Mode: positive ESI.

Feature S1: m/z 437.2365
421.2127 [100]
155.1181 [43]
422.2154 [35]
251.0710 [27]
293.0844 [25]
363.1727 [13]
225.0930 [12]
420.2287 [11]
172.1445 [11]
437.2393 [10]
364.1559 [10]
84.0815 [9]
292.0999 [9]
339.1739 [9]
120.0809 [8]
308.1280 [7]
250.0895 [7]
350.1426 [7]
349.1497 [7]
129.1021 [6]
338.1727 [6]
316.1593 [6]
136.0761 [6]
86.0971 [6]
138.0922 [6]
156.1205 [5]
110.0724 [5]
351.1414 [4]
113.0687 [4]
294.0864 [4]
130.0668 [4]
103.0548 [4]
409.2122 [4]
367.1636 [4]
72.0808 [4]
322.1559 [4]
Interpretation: Ion formula probably C18H38NaO10+. This ion alone may not settle the call. Much of the strong signal is not assigned to this ion. RT 3.0 min.

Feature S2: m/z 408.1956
125.1076 [100] = C7H13N2+
156.0117 [71] = C6H6NO2S+
390.1845 [26] = C20H28N3O3S+
146.0961 [23] = C10H12N+
108.0448 [17] = C6H6NO+
234.1737 [17] = C14H22N2O+•
120.0812 [16] = C8H10N+
84.0811 [15] = C5H10N+
140.0171 [13] = C6H6NOS+
176.1437 [13] = C12H18N+
174.1288 [11] = C12H16N+
126.1110 [9]
217.1468 [9]
391.1883 [7]
92.0505 [6] = C6H6N+
241.1021 [6]
134.0960 [6] = C9H12N+
157.0154 [6]
129.0689 [6]
239.0873 [6]
216.1385 [5] = C14H18NO+
199.1357 [5]
251.1759 [5] = C14H23N2O2+
235.1778 [5]
233.1633 [4]
150.0923 [4] = C9H12NO+
331.1475 [4] = C18H23N2O2S+
158.0072 [4]
408.1966 [4] = C20H30N3O4S+ (precursor)
85.0883 [4]
108.0819 [4]
106.0661 [3]
82.0661 [3]
180.0482 [3]
218.1512 [3]
121.0848 [3]
Interpretation: [M+H]+ of C20H29N3O4S; best candidate, uncertain: CC(C)(O)CN(CC(O)C(N)Cc1ccccc1)S(=O)(=O)c1ccc(N)cc1. Likely class: Benzene and substituted derivatives. (p = 0.54). RT 3.5 min.
Possible structures for C20H29N3O4S [M+H]+ (probability): CC(C)(O)CN(CC(O)C(N)Cc1ccccc1)S(=O)(=O)c1ccc(N)cc1 (0.54); something else (0.46)

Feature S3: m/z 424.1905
125.1076 [100] = C7H13N2+
172.0064 [79] = C6H6NO3S+
406.1784 [47] = C20H28N3O4S+
234.1731 [42] = C14H22N2O+•
146.0970 [35] = C10H12N+
124.0395 [32] = C6H6NO2+
84.0807 [27] = C5H10N+
120.0816 [27] = C8H10N+
156.0113 [26] = C6H6NO2S+
218.1539 [22] = C14H20NO+
176.1426 [18]
235.1795 [17]
108.0461 [16]
217.1481 [15]
174.1290 [14] = C12H16N+
129.0694 [12] = C10H9+
407.1852 [12]
150.0920 [12] = C9H12NO+
122.0596 [12] = C7H8NO+
424.1894 [11] = C20H30N3O5S+ (precursor)
134.0971 [10] = C9H12N+
255.0789 [10]
126.1096 [10]
200.1440 [8] = C14H18N+
180.1032 [8] = C10H14NO2+
86.0974 [8] = C5H12N+
422.1659 [8]
422.2111 [8]
347.1431 [8] = C18H23N2O3S+
251.1736 [8]
199.1370 [8]
164.1069 [8] = C10H14NO+
192.1411 [8] = C9H22NOS+
257.0945 [7]
108.0799 [7]
197.1285 [7] = C10H17N2O2+
Interpretation: C20H30N3O5S+; most likely C20H29N3O5S as [M+H]+. No structure assigned. Likely class: Benzene and substituted derivatives. (p = 0.72). RT 3.3 min.

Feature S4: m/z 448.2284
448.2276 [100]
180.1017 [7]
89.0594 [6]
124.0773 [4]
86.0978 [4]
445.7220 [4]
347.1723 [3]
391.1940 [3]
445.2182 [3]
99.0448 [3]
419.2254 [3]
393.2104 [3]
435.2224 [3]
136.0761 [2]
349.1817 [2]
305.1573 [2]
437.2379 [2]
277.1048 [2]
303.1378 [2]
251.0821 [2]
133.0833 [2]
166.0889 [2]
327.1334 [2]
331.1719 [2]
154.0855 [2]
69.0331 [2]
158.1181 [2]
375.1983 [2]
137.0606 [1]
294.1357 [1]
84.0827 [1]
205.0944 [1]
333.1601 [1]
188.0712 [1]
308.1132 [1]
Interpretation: By mass alone: 158.1181 C8H16NO2+, 136.0761 C8H10NO+, 99.0448 C5H7O2+, 89.0594 C4H9O2+. RT 3.7 min.

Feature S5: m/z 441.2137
225.0921 [100] = C15H13O2+
441.2135 [97] = C23H29N4O5+ (precursor)
285.1116 [60]
267.1016 [50] = C17H15O3+
157.1086 [43] = C6H13N4O+
114.1027 [31] = C5H12N3+
97.0765 [23] = C5H9N2+
98.0608 [22] = C5H8NO+
103.0381 [22]
131.1287 [18] = C5H15N4+
103.0751 [16] = C5H11O2+
268.1069 [14]
425.2182 [14]
120.0821 [13]
311.0931 [12] = C18H15O5+
226.0938 [11]
176.1087 [11]
426.2068 [11]
115.0870 [10] = C5H11N2O+
140.0820 [10] = C6H10N3O+
384.1853 [10]
84.0813 [9] = C5H10N+
286.1142 [8]
107.0492 [8] = C7H7O+
283.0915 [7]
408.1939 [7]
166.0878 [7]
72.0820 [7]
121.0808 [7]
173.0606 [7] = C11H9O2+
253.0852 [6]
180.0980 [6] = C5H14N3O4+
265.0891 [6]
161.0585 [5]
123.0488 [5]
424.1808 [5]
Interpretation: C23H29N4O5+; most likely C23H28N4O5 as [M+H]+. No structure assigned. A better scan would help confirm this. (p = 0.71). RT 3.3 min.

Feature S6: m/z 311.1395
130.0653 [100] = C9H8N+
188.0711 [60] = C11H10NO2+
234.0917 [59] = C16H12NO+
107.0495 [54] = C7H7O+
146.0607 [31] = C9H8NO+
206.0978 [20] = C15H12N+
144.0812 [13] = C10H10N+
235.0964 [12]
158.0611 [11] = C10H8NO+
294.1115 [11]
248.1070 [9] = C17H14NO+
131.0681 [8]
154.0657 [8] = C11H8N+
200.0709 [8] = C12H10NO2+
222.0902 [7]
236.1059 [7]
189.0725 [6]
118.0653 [5] = C8H8N+
108.0520 [5]
159.0915 [5] = C10H11N2+
96.0440 [5] = C5H6NO+
170.0621 [4]
132.0805 [4]
233.0844 [4]
147.0625 [4]
220.0750 [3]
207.1026 [3]
Interpretation: [M+H]+ of C18H18N2O3; a weak lead is O=C(O)C(Cc1c[nH]c2ccccc12)NCc1ccc(O)cc1 or something close to it. (p = 0.51). RT 2.9 min.
Possible structures for C18H18N2O3 [M+H]+ (probability): O=C(O)C(Cc1c[nH]c2ccccc12)NCc1ccc(O)cc1 (0.28); O=C(O)C(Cc1c[nH]c2ccccc12)NCc1ccccc1O (0.04); something else (0.68)

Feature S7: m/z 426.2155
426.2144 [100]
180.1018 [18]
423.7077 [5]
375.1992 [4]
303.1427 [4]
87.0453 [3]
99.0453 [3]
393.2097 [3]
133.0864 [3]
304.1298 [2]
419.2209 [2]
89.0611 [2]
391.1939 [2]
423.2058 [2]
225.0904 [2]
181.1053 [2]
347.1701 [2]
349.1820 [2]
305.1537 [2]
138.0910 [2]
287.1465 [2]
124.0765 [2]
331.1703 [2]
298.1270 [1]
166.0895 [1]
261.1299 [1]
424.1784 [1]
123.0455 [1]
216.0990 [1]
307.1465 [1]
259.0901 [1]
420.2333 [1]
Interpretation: Ion formula probably C22H28N5O4+. A better scan would help confirm this. RT 3.6 min.

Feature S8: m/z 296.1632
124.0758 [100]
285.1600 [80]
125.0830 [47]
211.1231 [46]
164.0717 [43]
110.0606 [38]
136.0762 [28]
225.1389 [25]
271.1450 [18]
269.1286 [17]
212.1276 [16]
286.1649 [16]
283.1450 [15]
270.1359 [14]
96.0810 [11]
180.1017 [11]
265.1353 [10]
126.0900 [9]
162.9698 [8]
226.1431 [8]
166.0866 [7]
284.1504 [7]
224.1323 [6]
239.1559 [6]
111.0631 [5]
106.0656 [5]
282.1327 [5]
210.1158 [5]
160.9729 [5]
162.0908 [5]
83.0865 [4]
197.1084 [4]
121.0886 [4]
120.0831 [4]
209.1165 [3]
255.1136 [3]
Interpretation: By mass alone: 136.0762 C8H10NO+, 110.0606 C6H8NO+, 106.0656 C7H8N+, 96.0810 C6H10N+. RT 4.1 min.

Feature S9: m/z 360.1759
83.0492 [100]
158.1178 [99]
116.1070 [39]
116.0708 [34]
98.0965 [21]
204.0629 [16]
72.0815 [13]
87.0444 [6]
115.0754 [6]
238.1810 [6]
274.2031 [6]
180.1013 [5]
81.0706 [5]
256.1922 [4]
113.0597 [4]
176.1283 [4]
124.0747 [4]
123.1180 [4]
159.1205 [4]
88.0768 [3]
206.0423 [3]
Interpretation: By mass alone: 116.0708 C5H10NO2+, 98.0965 C6H12N+, 87.0444 C4H7O2+, 72.0815 C4H10N+. RT 3.4 min.

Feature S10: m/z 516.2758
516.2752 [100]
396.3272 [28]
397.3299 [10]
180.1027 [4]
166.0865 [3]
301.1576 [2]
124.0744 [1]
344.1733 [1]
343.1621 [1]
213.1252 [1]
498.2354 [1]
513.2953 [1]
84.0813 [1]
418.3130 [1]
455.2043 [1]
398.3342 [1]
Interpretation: Ion formula probably C27H43NNaO5S+. This ion alone may not settle the call. RT 4.2 min.

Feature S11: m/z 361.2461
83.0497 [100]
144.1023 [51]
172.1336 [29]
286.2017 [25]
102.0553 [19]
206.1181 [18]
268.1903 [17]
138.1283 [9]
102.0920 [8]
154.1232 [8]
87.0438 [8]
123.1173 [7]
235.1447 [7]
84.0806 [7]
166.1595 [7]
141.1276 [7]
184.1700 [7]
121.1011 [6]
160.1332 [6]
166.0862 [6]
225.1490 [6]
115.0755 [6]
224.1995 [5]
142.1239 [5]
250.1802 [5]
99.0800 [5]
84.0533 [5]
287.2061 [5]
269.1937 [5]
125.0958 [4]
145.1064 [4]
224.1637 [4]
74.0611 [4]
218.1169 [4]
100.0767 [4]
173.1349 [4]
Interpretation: By mass alone: 166.1595 C11H20N+, 154.1232 C9H16NO+, 144.1023 C7H14NO2+, 138.1283 C9H16N+, 123.1173 C9H15+, 121.1011 C9H13+, 102.0920 C5H12NO+, 102.0553 C4H8NO2+, 87.0438 C4H7O2+, 84.0806 C5H10N+, 83.0497 C5H7O+. Tentative formulas, best first: C16H33N4O5+ (94% of fragment height). RT 3.5 min.

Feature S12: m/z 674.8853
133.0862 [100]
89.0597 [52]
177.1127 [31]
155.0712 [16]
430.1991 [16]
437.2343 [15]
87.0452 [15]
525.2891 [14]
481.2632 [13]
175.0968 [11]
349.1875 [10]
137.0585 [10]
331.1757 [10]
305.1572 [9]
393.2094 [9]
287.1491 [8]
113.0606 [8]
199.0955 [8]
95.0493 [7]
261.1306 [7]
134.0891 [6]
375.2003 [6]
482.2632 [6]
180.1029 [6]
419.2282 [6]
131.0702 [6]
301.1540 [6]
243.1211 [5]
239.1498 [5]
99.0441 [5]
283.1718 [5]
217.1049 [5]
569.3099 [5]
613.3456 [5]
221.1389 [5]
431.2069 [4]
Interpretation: By mass alone: 155.0712 C8H11O3+, 113.0606 C6H9O2+, 89.0597 C4H9O2+, 87.0452 C4H7O2+. RT 3.9 min.

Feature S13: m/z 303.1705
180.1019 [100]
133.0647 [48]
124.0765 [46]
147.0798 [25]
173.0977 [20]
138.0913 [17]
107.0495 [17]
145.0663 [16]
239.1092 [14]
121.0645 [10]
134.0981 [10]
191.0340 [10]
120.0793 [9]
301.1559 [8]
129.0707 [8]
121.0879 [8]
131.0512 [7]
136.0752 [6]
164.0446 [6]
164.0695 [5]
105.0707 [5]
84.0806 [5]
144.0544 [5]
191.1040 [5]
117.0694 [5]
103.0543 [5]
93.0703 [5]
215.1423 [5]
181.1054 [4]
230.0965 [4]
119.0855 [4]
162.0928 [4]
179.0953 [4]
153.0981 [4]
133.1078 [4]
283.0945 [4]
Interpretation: By mass alone: 129.0707 C10H9+, 124.0765 C7H10NO+, 107.0495 C7H7O+, 105.0707 C8H9+, 84.0806 C5H10N+. RT 3.4 min.

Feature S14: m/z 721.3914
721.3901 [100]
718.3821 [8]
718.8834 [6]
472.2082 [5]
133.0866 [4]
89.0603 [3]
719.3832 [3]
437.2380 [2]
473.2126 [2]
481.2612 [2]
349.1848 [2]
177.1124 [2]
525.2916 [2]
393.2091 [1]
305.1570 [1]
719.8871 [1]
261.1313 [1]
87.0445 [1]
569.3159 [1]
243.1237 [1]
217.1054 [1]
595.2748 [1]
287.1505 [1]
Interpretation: By mass alone: 133.0866 C6H13O3+, 89.0603 C4H9O2+, 87.0445 C4H7O2+. RT 4.0 min.

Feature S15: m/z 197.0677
140.0456 [100] = C5H6N3O2+
197.0676 [16] = C7H9N4O3+ (precursor)
182.0426 [16]
97.0313 [8]
95.0607 [6] = C5H7N2+
133.0765 [6]
167.0838 [6]
134.0964 [6]
84.0812 [5]
153.1017 [5]
Interpretation: [M+H]+ of C7H8N4O3; best candidate, uncertain: 1,7-dimethyluric acid, Cn1c(=O)[nH]c2[nH]c(=O)n(C)c2c1=O. A better scan would help confirm this. (p = 0.58). RT 0.8 min.
Possible structures for C7H8N4O3 [M+H]+ (probability): 1,7-dimethyluric acid, Cn1c(=O)[nH]c2[nH]c(=O)n(C)c2c1=O (0.58); 1,9-dimethyluric acid, Cn1c(=O)[nH]c2c([nH]c(=O)n2C)c1=O (0.14); 8-(hydroxymethyl)-1-methyl-3,7-dihydropurine-2,6-dione, Cn1c(=O)[nH]c2nc(CO)[nH]c2c1=O (0.03); something else (0.25)

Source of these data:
Organism: Homo sapiens
Acquired on: maXis
Preparation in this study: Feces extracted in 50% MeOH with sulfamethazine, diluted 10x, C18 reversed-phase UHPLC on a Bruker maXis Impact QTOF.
Treatment: no buffer
Extract: 50% methanol
Material: feces
Clinical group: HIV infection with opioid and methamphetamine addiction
Method: C18 RP-UHPLC, Bruker maXis Impact
Title: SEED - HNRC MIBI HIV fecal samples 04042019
